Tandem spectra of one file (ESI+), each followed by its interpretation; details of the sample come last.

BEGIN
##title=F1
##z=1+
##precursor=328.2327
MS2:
mass=68.0125, height=2
mass=87.0437, height=3
mass=89.0594, height=100 <C4H9O2+>
mass=89.9182, height=2
mass=103.0387, height=6 <C4H7O3+>
mass=107.0699, height=8 <C4H11O3+>
mass=122.0246, height=2
mass=133.0857, height=91 <C6H13O3+>
mass=151.0962, height=3
mass=153.0695, height=5
mass=154.0733, height=2
mass=177.1118, height=15 <C8H17O4+>
mass=195.1223, height=4 <C8H19O5+>
mass=228.0924, height=2
mass=229.0978, height=2
mass=233.0360, height=11
mass=234.0396, height=5
mass=239.1486, height=7 <C10H23O6+>
mass=251.0469, height=4
mass=252.0515, height=3
mass=267.1325, height=2
mass=283.1746, height=17 <C12H27O7+>
END
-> [M+NH4]+ of C14H30O7; best candidate, uncertain: CCOCCOCCOCCOCCOCCOCCO. Likely class: Organooxygen compounds. RT 3.4 min.
Candidates for C14H30O7 [M+NH4]+, with the chance of each: CCOCCOCCOCCOCCOCCOCCO: 60%; other: 40%

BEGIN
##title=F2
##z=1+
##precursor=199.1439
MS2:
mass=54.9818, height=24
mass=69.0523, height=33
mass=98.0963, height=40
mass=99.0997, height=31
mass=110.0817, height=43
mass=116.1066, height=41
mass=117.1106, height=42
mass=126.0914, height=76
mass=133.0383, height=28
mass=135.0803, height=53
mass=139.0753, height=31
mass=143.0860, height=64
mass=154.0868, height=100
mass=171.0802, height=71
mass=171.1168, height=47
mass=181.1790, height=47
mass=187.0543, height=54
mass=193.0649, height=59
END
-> C10H19N2O2+; most likely C10H18N2O2 as [M+H]+. No structure assigned. RT 3.4 min.

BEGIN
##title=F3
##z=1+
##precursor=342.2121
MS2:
mass=51.9793, height=7
mass=87.0438, height=25 <C4H7O2+>
mass=89.0592, height=60 <C4H9O2+>
mass=93.1039, height=6
mass=103.0387, height=100 <C4H7O3+>
mass=103.0750, height=13 <C5H11O2+>
mass=122.8920, height=7
mass=127.1185, height=7
mass=131.0700, height=30 <C6H11O3+>
mass=133.0856, height=41 <C6H13O3+>
mass=141.1121, height=7
mass=147.0658, height=14 <C6H11O4+>
mass=163.0975, height=10
mass=165.1108, height=8
mass=175.0965, height=16 <C8H15O4+>
mass=177.1121, height=14 <C8H17O4+>
mass=181.8629, height=6
mass=183.8007, height=6
mass=268.9524, height=6
mass=297.1536, height=11 <C12H25O8+>
mass=320.3908, height=6
mass=331.7458, height=7
END
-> Tentatively CCOC(=O)COCCOCCOCCOCCOCCO or a related isomer (C14H28O8, [M+NH4]+). RT 3.5 min.
Candidates for C14H28O8 [M+NH4]+, with the chance of each: CCOC(=O)COCCOCCOCCOCCOCCO: 42%; other: 58%

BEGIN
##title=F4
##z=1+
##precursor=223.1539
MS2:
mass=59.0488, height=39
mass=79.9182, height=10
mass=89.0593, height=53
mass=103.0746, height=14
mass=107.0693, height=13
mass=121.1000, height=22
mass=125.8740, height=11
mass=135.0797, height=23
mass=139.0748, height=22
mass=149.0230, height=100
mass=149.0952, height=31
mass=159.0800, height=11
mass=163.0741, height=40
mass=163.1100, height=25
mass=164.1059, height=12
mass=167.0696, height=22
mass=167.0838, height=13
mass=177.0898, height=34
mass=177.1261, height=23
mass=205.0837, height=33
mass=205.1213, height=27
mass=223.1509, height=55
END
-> Tentative composition C10H23O5+. The call may need more than this one scan. RT 4.1 min.

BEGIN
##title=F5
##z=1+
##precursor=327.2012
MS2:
mass=87.0438, height=3
mass=89.0594, height=100 <C4H9O2+>
mass=107.0700, height=7 <C4H11O3+>
mass=130.0863, height=2
mass=133.0857, height=48 <C6H13O3+>
mass=152.0619, height=1
mass=153.0699, height=4
mass=177.1115, height=4
mass=229.1014, height=1
mass=233.0359, height=7
mass=251.0465, height=3
END
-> [M+H]+ of C14H30O8; best candidate, uncertain: heptaethylene glycol, OCCOCCOCCOCCOCCOCCOCCO. RT 4.3 min.
Candidates for C14H30O8 [M+H]+, with the chance of each: heptaethylene glycol, OCCOCCOCCOCCOCCOCCOCCO: 57%; other: 43%

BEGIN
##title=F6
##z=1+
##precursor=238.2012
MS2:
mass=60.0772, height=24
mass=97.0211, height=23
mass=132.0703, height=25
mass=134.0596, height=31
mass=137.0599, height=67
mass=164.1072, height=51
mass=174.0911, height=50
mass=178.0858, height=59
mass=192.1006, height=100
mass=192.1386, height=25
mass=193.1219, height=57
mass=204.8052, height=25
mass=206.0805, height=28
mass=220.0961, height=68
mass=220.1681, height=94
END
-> No formula scored well. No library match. RT 4.3 min.

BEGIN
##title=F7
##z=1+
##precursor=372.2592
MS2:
mass=73.0648, height=1
mass=87.0439, height=5 <C4H7O2+>
mass=89.0595, height=100 <C4H9O2+>
mass=103.0387, height=19 <C4H7O3+>
mass=103.0752, height=2
mass=107.0701, height=7 <C4H11O3+>
mass=121.0855, height=1
mass=131.0702, height=3
mass=133.0858, height=86 <C6H13O3+>
mass=147.0652, height=2
mass=151.0961, height=2
mass=177.1122, height=13 <C8H17O4+>
mass=195.1224, height=2
mass=239.1492, height=3
mass=283.1754, height=2
mass=327.2013, height=4 <C14H31O8+>
mass=329.1922, height=2
END
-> C16H38NO8+; most likely C16H34O8 as [M+NH4]+. No structure assigned. Likely class: Organooxygen compounds. RT 4.4 min.
Candidates for C16H34O8 [M+NH4]+, with the chance of each: CCOCCOCCOCCOCCOCCOCCOCCO: 30%; CCC(O)COCCOCCOCCOCCOCCOCCO: 5%; other: 65%

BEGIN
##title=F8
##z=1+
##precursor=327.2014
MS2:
mass=87.0439, height=3
mass=89.0594, height=100 <C4H9O2+>
mass=107.0700, height=7 <C4H11O3+>
mass=130.0858, height=1
mass=133.0857, height=48 <C6H13O3+>
mass=153.0696, height=4
mass=177.1123, height=4 <C8H17O4+>
mass=228.0926, height=1
mass=229.1015, height=1
mass=233.0356, height=7
mass=251.0456, height=3
END
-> [M+H]+ of C14H30O8; best candidate, uncertain: heptaethylene glycol, OCCOCCOCCOCCOCCOCCOCCO. Likely class: Organooxygen compounds. RT 4.4 min.
Candidates for C14H30O8 [M+H]+, with the chance of each: heptaethylene glycol, OCCOCCOCCOCCOCCOCCOCCO: 57%; other: 43%

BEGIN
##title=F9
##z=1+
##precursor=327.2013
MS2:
mass=87.0438, height=3
mass=89.0594, height=100 <C4H9O2+>
mass=107.0700, height=7 <C4H11O3+>
mass=130.0861, height=1
mass=133.0857, height=48 <C6H13O3+>
mass=151.0961, height=1
mass=153.0697, height=3
mass=177.1120, height=4 <C8H17O4+>
mass=229.1010, height=1
mass=233.0357, height=6
mass=251.0466, height=3
END
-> [M+H]+ of C14H30O8; best candidate, uncertain: heptaethylene glycol, OCCOCCOCCOCCOCCOCCOCCO. Likely class: Organooxygen compounds. RT 4.4 min.
Candidates for C14H30O8 [M+H]+, with the chance of each: heptaethylene glycol, OCCOCCOCCOCCOCCOCCOCCO: 57%; other: 43%

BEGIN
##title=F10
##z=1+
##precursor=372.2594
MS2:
mass=59.0494, height=5 <C3H7O+>
mass=62.0509, height=4
mass=87.0437, height=14 <C4H7O2+>
mass=89.0595, height=68 <C4H9O2+>
mass=103.0387, height=100 <C4H7O3+>
mass=103.0756, height=8 <C5H11O2+>
mass=107.0703, height=8 <C4H11O3+>
mass=116.0923, height=4
mass=118.1592, height=4
mass=120.8665, height=4
mass=121.0859, height=4 <C5H13O3+>
mass=131.0703, height=10 <C6H11O3+>
mass=133.0860, height=67 <C6H13O3+>
mass=147.0651, height=19 <C6H11O4+>
mass=172.8714, height=4
mass=175.0200, height=4
mass=177.1117, height=10 <C8H17O4+>
mass=199.2412, height=4 <C14H31+>
mass=228.2386, height=4
mass=300.1645, height=5 <C11H26NO8+>
mass=306.3475, height=5
END
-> C16H38NO8+; most likely C16H34O8 as [M+NH4]+. No structure assigned. RT 4.6 min.
Candidates for C16H34O8 [M+NH4]+, with the chance of each: CCOCCOCCOCCOCCOCCOCCOCCO: 13%; other: 87%

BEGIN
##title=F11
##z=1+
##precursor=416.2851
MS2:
mass=54.9060, height=2
mass=62.0651, height=2
mass=62.9415, height=2
mass=63.9335, height=2
mass=87.0433, height=4
mass=89.0595, height=100 <C4H9O2+>
mass=98.9966, height=2
mass=107.0693, height=4 <C4H11O3+>
mass=116.0816, height=2
mass=129.0743, height=2
mass=133.0859, height=85 <C6H13O3+>
mass=150.1180, height=2
mass=151.0947, height=2
mass=173.9131, height=2
mass=177.1122, height=13 <C8H17O4+>
mass=201.1340, height=2
mass=235.0820, height=2
mass=254.0432, height=2
mass=283.1747, height=2
mass=346.9605, height=2
mass=407.2892, height=2
END
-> C18H42NO9+; most likely C18H38O9 as [M+NH4]+. No structure assigned. Likely class: Organooxygen compounds. RT 4.8 min.
Candidates for C18H38O9 [M+NH4]+, with the chance of each: 3,6,9,12,15,18,21,24-octaoxahexacosan-1-ol, CCOCCOCCOCCOCCOCCOCCOCCOCCO: 41%; other: 59%

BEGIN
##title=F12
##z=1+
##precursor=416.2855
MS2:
mass=54.9737, height=1
mass=68.0388, height=1
mass=71.9981, height=1
mass=72.9186, height=1
mass=77.9558, height=1
mass=87.0431, height=4
mass=89.0594, height=100 <C4H9O2+>
mass=107.0699, height=8 <C4H11O3+>
mass=131.0693, height=1
mass=133.0857, height=73 <C6H13O3+>
mass=148.0144, height=1
mass=151.0953, height=2
mass=152.0159, height=1
mass=152.0882, height=1
mass=161.0597, height=1
mass=177.1121, height=13 <C8H17O4+>
mass=191.1328, height=1
mass=292.3034, height=1
mass=319.3318, height=1
mass=373.1482, height=3
END
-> C18H42NO9+; most likely C18H38O9 as [M+NH4]+. No structure assigned. RT 4.8 min.
Candidates for C18H38O9 [M+NH4]+, with the chance of each: 3,6,9,12,15,18,21,24-octaoxahexacosan-1-ol, CCOCCOCCOCCOCCOCCOCCOCCOCCO: 41%; other: 59%

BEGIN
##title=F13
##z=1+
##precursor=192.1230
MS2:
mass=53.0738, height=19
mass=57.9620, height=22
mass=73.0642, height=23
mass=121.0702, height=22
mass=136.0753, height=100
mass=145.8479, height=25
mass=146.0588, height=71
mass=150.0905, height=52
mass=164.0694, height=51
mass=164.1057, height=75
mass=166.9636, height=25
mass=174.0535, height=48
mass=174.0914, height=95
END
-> Tentative composition C8H18NO4+. This scan alone may not settle the call. RT 4.9 min.

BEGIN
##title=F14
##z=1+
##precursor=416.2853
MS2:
mass=73.0647, height=1
mass=87.0436, height=4 <C4H7O2+>
mass=89.0594, height=100 <C4H9O2+>
mass=103.0386, height=2
mass=107.0699, height=8 <C4H11O3+>
mass=130.0857, height=2
mass=131.8656, height=1
mass=133.0857, height=80 <C6H13O3+>
mass=149.1161, height=2
mass=151.0961, height=2
mass=177.1119, height=13 <C8H17O4+>
mass=195.1217, height=2
mass=283.1750, height=2
mass=371.2272, height=2
END
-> C18H42NO9+; most likely C18H38O9 as [M+NH4]+. No structure assigned. RT 5.0 min.
Candidates for C18H38O9 [M+NH4]+, with the chance of each: 3,6,9,12,15,18,21,24-octaoxahexacosan-1-ol, CCOCCOCCOCCOCCOCCOCCOCCOCCO: 41%; other: 59%

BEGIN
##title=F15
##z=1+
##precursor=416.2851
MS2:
mass=87.0437, height=5 <C4H7O2+>
mass=89.0594, height=100 <C4H9O2+>
mass=103.0385, height=2
mass=107.0700, height=8 <C4H11O3+>
mass=130.0860, height=1
mass=131.0699, height=3
mass=133.0857, height=87 <C6H13O3+>
mass=152.0195, height=1
mass=154.8159, height=1
mass=177.1119, height=12 <C8H17O4+>
mass=182.8380, height=1
mass=238.9693, height=1
mass=239.1485, height=1
mass=283.1756, height=2
mass=352.0061, height=1
mass=401.8772, height=1
END
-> C18H42NO9+; most likely C18H38O9 as [M+NH4]+. No structure assigned. Likely class: Organooxygen compounds. RT 5.0 min.
Candidates for C18H38O9 [M+NH4]+, with the chance of each: 3,6,9,12,15,18,21,24-octaoxahexacosan-1-ol, CCOCCOCCOCCOCCOCCOCCOCCOCCO: 41%; other: 59%

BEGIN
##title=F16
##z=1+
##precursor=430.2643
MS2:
mass=66.0845, height=4
mass=67.0482, height=5
mass=71.9169, height=4
mass=74.9868, height=5
mass=75.0791, height=5
mass=87.0438, height=32 <C4H7O2+>
mass=89.0593, height=67 <C4H9O2+>
mass=103.0386, height=100 <C4H7O3+>
mass=107.0688, height=11
mass=131.0706, height=19 <C6H11O3+>
mass=133.0857, height=65 <C6H13O3+>
mass=147.0642, height=9 <C6H11O4+>
mass=149.9883, height=6
mass=175.0954, height=14 <C8H15O4+>
mass=285.8698, height=5
mass=318.9663, height=5
mass=417.6632, height=6
END
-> [M+NH4]+ of C18H36O10; best candidate, uncertain: CCOC(=O)COCCOCCOCCOCCOCCOCCOCCO. Likely class: Carboxylic acids and derivatives. RT 5.1 min.
Candidates for C18H36O10 [M+NH4]+, with the chance of each: CCOC(=O)COCCOCCOCCOCCOCCOCCOCCO: 69%; COC(=O)CCOCCOCCOCCOCCOCCOCCOCCO: 5%; other: 26%

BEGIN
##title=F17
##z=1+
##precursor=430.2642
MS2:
mass=59.9080, height=6
mass=87.0437, height=40 <C4H7O2+>
mass=89.0595, height=72 <C4H9O2+>
mass=103.0386, height=100 <C4H7O3+>
mass=103.0752, height=8 <C5H11O2+>
mass=107.0700, height=8 <C4H11O3+>
mass=119.1086, height=6
mass=131.0704, height=22 <C6H11O3+>
mass=133.0859, height=67 <C6H13O3+>
mass=147.0646, height=13 <C6H11O4+>
mass=160.0804, height=7
mass=175.0965, height=13 <C8H15O4+>
mass=177.1122, height=10 <C8H17O4+>
mass=197.9559, height=7
mass=222.1620, height=6
mass=294.2382, height=7
mass=314.8792, height=6
END
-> [M+NH4]+ of C18H36O10; best candidate, uncertain: CCOC(=O)COCCOCCOCCOCCOCCOCCOCCO. RT 5.1 min.
Candidates for C18H36O10 [M+NH4]+, with the chance of each: CCOC(=O)COCCOCCOCCOCCOCCOCCOCCO: 69%; COC(=O)CCOCCOCCOCCOCCOCCOCCOCCO: 5%; other: 26%

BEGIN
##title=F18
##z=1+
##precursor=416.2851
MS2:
mass=73.0645, height=1
mass=87.0438, height=5 <C4H7O2+>
mass=89.0593, height=100 <C4H9O2+>
mass=90.0625, height=3
mass=103.0386, height=8 <C4H7O3+>
mass=107.0699, height=7 <C4H11O3+>
mass=130.0859, height=1
mass=131.0702, height=2
mass=133.0856, height=81 <C6H13O3+>
mass=134.0889, height=3
mass=149.1169, height=1
mass=151.0964, height=2
mass=177.1117, height=12 <C8H17O4+>
mass=239.1478, height=2
mass=327.2025, height=1
mass=371.2289, height=1
END
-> C18H42NO9+; most likely C18H38O9 as [M+NH4]+. No structure assigned. Likely class: Organooxygen compounds. RT 5.1 min.
Candidates for C18H38O9 [M+NH4]+, with the chance of each: 3,6,9,12,15,18,21,24-octaoxahexacosan-1-ol, CCOCCOCCOCCOCCOCCOCCOCCOCCO: 41%; other: 59%

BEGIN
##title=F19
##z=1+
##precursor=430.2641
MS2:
mass=59.0489, height=2
mass=86.0961, height=1
mass=87.0437, height=32 <C4H7O2+>
mass=89.0594, height=64 <C4H9O2+>
mass=98.9841, height=2
mass=103.0387, height=100 <C4H7O3+>
mass=103.0750, height=4
mass=107.0701, height=5 <C4H11O3+>
mass=121.0856, height=4
mass=131.0702, height=19 <C6H11O3+>
mass=133.0857, height=57 <C6H13O3+>
mass=147.0650, height=11 <C6H11O4+>
mass=147.1003, height=2
mass=151.0972, height=2
mass=163.0961, height=5 <C7H15O4+>
mass=175.0968, height=7 <C8H15O4+>
mass=177.1116, height=9 <C8H17O4+>
mass=207.1223, height=3
mass=254.7876, height=1
mass=299.7643, height=1
mass=332.1909, height=1
mass=387.2376, height=2
END
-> [M+NH4]+ of C18H36O10; best candidate, uncertain: CCOC(=O)COCCOCCOCCOCCOCCOCCOCCO. Likely class: Carboxylic acids and derivatives. RT 5.3 min.
Candidates for C18H36O10 [M+NH4]+, with the chance of each: CCOC(=O)COCCOCCOCCOCCOCCOCCOCCO: 70%; COC(=O)CCOCCOCCOCCOCCOCCOCCOCCO: 5%; other: 25%

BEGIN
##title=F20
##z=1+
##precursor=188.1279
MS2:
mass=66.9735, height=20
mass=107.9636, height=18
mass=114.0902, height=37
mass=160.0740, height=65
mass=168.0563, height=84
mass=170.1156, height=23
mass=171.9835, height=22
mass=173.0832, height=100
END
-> Tentative composition C9H18NO3+. This scan alone may not settle the call. RT 5.4 min.

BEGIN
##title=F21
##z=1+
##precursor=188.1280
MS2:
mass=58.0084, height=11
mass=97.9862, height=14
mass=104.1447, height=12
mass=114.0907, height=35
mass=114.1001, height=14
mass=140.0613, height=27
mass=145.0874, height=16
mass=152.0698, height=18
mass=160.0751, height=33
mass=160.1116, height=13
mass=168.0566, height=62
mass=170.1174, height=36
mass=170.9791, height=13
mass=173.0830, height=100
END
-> Tentative composition C9H18NO3+. RT 5.5 min.

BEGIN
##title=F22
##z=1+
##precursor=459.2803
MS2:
mass=59.0490, height=2
mass=73.0647, height=1
mass=87.0438, height=14 <C4H7O2+>
mass=89.0595, height=100 <C4H9O2+ (*CCOCCO)>
mass=90.0627, height=3
mass=103.0388, height=53 <C4H7O3+>
mass=103.0751, height=4 <C5H11O2+>
mass=107.0701, height=9 <C4H11O3+ (*OCCOCCO)>
mass=121.0860, height=1
mass=130.0862, height=1
mass=131.0703, height=5 <C6H11O3+>
mass=133.0858, height=48 <C6H13O3+ (*CCOCCOCCO)>
mass=134.0893, height=2
mass=147.0654, height=6 <C6H11O4+>
mass=147.1014, height=1
mass=163.0966, height=2
mass=177.1124, height=4 <C8H17O4+ (*CCOCCOCCOCCO)>
mass=207.1235, height=1
END
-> [M+H]+ of C20H42O11, probably decaethylene glycol, OCCOCCOCCOCCOCCOCCOCCOCCOCCOCCO. Likely class: Organooxygen compounds. RT 5.9 min.
Candidates for C20H42O11 [M+H]+, with the chance of each: decaethylene glycol, OCCOCCOCCOCCOCCOCCOCCOCCOCCOCCO: 79%; other: 21%

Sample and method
Source given for the study: environmental samples
Acquired on: Q Exactive
Preparation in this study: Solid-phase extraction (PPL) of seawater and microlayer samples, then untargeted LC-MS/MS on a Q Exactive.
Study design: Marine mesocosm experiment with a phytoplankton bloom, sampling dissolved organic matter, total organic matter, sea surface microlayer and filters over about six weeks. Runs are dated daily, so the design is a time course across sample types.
Extract: solid-phase extraction (PPL)
Material: filter
Setting: seaspray mesocosm
Dataset: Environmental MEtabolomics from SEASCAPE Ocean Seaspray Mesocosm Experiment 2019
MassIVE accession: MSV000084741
